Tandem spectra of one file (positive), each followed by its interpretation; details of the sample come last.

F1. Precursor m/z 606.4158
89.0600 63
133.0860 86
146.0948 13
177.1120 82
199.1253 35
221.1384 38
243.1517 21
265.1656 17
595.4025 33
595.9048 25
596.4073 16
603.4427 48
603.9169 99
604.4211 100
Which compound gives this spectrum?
By mass alone: 89.0600 C4H9O2+. Possible markers: 89.0600 (polyethylene glycol unit). Eluted at 7.4 min.

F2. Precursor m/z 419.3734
85.1014 12 C6H13+
89.0594 80
97.0998 5
99.1175 5 C7H15+
113.1337 3
127.1475 5 C9H19+
133.0855 41
177.1123 16
195.1221 62 C8H19O5+
196.1250 8
313.3069 4
419.3741 100 C24H51O5+ precursor
What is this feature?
[M+H]+ of C24H50O5; probably 2-[2-[2-(2-hexadecoxyethoxy)ethoxy]ethoxy]ethanol, CCCCCCCCCCCCCCCCOCCOCCOCCOCCO or a near isomer. Likely class: Organooxygen compounds. Eluted at 7.8 min.
Candidates for C24H50O5 [M+H]+, with the chance of each: 2-[2-[2-(2-hexadecoxyethoxy)ethoxy]ethoxy]ethanol, CCCCCCCCCCCCCCCCOCCOCCOCCOCCO: 0.74; none of these: 0.26

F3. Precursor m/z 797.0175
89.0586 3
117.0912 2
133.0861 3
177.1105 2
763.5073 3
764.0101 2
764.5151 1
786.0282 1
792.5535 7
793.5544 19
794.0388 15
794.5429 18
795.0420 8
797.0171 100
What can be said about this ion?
By mass alone: 117.0912 C6H13O2+, 89.0586 C4H9O2+. Possible markers: 89.0586 (polyethylene glycol unit). Eluted at 7.9 min.

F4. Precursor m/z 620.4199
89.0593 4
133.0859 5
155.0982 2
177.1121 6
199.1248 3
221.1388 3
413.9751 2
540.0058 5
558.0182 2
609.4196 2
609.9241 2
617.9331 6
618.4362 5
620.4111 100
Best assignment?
By mass alone: 89.0593 C4H9O2+. Possible markers: 89.0593 (polyethylene glycol unit). Eluted at 8.0 min.

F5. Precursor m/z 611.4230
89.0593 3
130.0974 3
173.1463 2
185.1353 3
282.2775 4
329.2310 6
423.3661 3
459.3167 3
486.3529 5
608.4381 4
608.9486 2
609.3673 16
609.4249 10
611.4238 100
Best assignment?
By mass alone: 89.0593 C4H9O2+. Possible markers: 89.0593 (polyethylene glycol unit). Eluted at 8.4 min.

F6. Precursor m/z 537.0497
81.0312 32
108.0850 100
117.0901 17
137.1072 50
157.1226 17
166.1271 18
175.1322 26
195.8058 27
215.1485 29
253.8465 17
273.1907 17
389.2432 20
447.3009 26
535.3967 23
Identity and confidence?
By mass alone: 157.1226 C9H17O2+, 137.1072 C8H13N2+. Eluted at 8.5 min.

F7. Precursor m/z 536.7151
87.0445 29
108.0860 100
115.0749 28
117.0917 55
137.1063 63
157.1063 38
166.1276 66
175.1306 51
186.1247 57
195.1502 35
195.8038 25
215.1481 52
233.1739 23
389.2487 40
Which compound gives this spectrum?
By mass alone: 117.0917 C6H13O2+, 87.0445 C4H7O2+. Eluted at 8.5 min.

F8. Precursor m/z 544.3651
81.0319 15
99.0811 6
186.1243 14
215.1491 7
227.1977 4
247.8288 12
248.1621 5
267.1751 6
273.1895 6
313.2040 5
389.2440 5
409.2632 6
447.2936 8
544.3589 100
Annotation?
By mass alone: 99.0811 C6H11O+. Eluted at 8.5 min.

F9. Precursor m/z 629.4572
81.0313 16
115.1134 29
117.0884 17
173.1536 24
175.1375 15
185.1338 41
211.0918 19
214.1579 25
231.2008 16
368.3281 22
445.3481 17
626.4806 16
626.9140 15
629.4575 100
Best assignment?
No annotation. Eluted at 8.5 min.

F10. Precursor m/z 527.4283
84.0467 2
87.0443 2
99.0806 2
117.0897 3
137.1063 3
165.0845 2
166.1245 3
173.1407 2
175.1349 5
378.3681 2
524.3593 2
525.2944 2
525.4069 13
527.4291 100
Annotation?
By mass alone: 87.0443 C4H7O2+. Eluted at 8.6 min.

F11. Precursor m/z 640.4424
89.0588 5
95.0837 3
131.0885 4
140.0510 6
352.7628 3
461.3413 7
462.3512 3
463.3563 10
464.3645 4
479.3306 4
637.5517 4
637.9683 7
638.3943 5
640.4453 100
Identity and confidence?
By mass alone: 89.0588 C4H9O2+. Possible markers: 89.0588 (polyethylene glycol unit). Eluted at 8.6 min.

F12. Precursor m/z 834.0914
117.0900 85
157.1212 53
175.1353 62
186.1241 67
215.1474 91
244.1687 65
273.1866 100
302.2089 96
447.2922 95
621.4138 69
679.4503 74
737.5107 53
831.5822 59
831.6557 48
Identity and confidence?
No confident match or formula. Eluted at 8.6 min.

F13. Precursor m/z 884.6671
227.2010 100 C14H27O2+
228.2052 16
689.4456 11
884.6655 43 C46H94NO14+ precursor
What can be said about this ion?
Tentatively CCCCCCCCCCCC(=O)OCCOCCOCCOCCOCCOCCOCCOCCOCCOCCOCCOC(=O)CCCCCCCCCCC or a related isomer (C46H90O14, [M+NH4]+). Likely class: Glycerolipids. This ion alone may not settle the call. Eluted at 8.6 min.

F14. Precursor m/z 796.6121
227.2005 100 C14H27O2+
228.2039 9
601.3947 10
796.6150 32 C42H86NO12+ precursor
Identity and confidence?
[M+NH4]+ of C42H82O12; probably CCCCCCCCCCCC(=O)OCCOCCOCCOCCOCCOCCOCCOCCOCCOC(=O)CCCCCCCCCCC or a near isomer. Likely class: Glycerolipids. Eluted at 8.7 min.
Candidates for C42H82O12 [M+NH4]+, with the chance of each: CCCCCCCCCCCC(=O)OCCOCCOCCOCCOCCOCCOCCOCCOCCOC(=O)CCCCCCCCCCC: 0.72; none of these: 0.28

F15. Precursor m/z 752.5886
227.2005 100 C14H27O2+
228.2036 17
557.3642 9
752.5869 30 C40H82NO11+ precursor
Which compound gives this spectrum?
[M+NH4]+ of C40H78O11; probably CCCCCCCCCCCC(=O)OCCOCCOCCOCCOCCOCCOCCOCCOC(=O)CCCCCCCCCCC or a near isomer. Likely class: Glycerolipids. Eluted at 8.8 min.
Candidates for C40H78O11 [M+NH4]+, with the chance of each: CCCCCCCCCCCC(=O)OCCOCCOCCOCCOCCOCCOCCOCCOC(=O)CCCCCCCCCCC: 0.78; none of these: 0.22
